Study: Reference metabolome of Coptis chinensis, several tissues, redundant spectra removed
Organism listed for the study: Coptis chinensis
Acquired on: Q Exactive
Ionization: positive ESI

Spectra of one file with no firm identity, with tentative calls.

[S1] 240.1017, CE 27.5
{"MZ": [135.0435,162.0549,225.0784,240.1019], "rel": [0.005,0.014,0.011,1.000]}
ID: C15H14NO2+; most likely C15H13NO2 as [M+H]+. No structure assigned. Confidence 0.78.
Peak formulas, by exact mass: 135.0435: C8H7O2+ | 162.0549: C9H8NO2+ (C6H6 lost) | 225.0784: C14H11NO2+• | 240.1019: precursor

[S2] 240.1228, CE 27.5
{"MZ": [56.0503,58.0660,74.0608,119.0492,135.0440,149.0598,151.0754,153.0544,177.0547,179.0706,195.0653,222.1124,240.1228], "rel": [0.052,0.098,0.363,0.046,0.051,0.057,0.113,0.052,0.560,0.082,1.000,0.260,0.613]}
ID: C12H18NO4+; most likely C12H17NO4 as [M+H]+. No structure assigned. Confidence 0.87.
Peak formulas, by exact mass: 56.0503: C3H6N+ | 58.0660: C3H8N+ | 74.0608: C3H8NO+ | 119.0492: C8H7O+ | 135.0440: C8H7O2+ | 149.0598: C9H9O2+ (C3H9NO2 lost) | 151.0754: C9H11O2+ (C3H7NO2 lost) | 153.0544: C8H9O3+ (C4H9NO lost) | 177.0547: C10H9O3+ (C2H9NO lost) | 179.0706: C10H11O3+ (C2H7NO lost) | 195.0653: C10H11O4+ (C2H7N lost) | 222.1124: C12H16NO3+ (H2O lost) | 240.1228: precursor

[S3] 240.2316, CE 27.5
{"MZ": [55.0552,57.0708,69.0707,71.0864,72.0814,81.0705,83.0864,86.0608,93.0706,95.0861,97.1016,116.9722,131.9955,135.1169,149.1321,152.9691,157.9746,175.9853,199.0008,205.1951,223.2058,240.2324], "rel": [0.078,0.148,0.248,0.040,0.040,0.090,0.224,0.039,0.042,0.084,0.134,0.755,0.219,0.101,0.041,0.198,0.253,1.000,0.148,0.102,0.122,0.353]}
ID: Losses from the precursor: NH3 to 223.2058, H2O + NH3 to 205.1951. Fragments with one fitting formula: 97.1016 C7H13+, 95.0861 C7H11+, 81.0705 C6H9+.

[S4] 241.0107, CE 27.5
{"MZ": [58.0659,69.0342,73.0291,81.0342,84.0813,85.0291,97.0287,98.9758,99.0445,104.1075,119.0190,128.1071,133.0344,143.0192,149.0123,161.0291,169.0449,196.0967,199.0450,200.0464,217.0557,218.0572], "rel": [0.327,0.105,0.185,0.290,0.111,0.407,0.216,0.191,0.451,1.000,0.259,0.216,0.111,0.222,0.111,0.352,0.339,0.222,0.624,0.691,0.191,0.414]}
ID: Fragments with one fitting formula: 99.0445 C5H7O2+, 97.0287 C5H5O2+, 85.0291 C4H5O2+, 81.0342 C5H5O+, 73.0291 C3H5O2+, 69.0342 C4H5O+.

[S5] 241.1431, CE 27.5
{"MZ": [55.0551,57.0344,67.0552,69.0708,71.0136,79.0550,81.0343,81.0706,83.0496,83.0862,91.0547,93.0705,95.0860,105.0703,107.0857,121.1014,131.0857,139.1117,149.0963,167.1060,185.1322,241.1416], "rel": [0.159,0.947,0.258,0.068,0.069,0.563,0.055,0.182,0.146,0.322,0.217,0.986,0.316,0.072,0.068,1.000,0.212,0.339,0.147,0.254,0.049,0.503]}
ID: Losses from the precursor: C6H10O4 to 95.0860. Fragments with one fitting formula: 149.0963 C10H13O+, 139.1117 C9H15O+, 121.1014 C9H13+, 107.0857 C8H11+, 105.0703 C8H9+, 95.0860 C7H11+, 93.0705 C7H9+, 91.0547 C7H7+, 83.0862 C6H11+, 83.0496 C5H7O+. Possible markers: 91.0547 (benzyl or tropylium).

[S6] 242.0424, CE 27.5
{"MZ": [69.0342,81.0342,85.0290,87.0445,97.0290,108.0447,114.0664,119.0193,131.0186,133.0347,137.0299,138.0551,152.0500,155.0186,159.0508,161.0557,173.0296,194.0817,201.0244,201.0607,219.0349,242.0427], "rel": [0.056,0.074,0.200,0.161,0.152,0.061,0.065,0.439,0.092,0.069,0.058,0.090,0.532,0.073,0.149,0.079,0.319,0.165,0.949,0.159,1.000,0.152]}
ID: Fragments with one fitting formula: 138.0551 C7H8NO2+, 114.0664 C4H8N3O+, 108.0447 C6H6NO+, 97.0290 C5H5O2+, 87.0445 C4H7O2+, 85.0290 C4H5O2+, 81.0342 C5H5O+, 69.0342 C4H5O+.

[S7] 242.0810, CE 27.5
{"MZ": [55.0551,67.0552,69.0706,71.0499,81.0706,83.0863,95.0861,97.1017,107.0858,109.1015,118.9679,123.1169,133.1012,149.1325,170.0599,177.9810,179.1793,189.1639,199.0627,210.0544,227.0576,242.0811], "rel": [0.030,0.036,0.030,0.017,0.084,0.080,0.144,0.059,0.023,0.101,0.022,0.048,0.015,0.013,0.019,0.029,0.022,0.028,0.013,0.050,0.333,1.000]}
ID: Ion formula probably C14H12NO3+.

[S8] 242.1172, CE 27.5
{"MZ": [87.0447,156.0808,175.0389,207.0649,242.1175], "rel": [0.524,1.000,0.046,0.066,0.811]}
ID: C15H16NO2+; most likely C15H15NO2 as [M+H]+. No structure assigned. Confidence 0.77.
Peak formulas, by exact mass: 87.0447: C4H7O2+ | 156.0808: C11H10N+ (C4H6O2 lost) | 242.1175: precursor
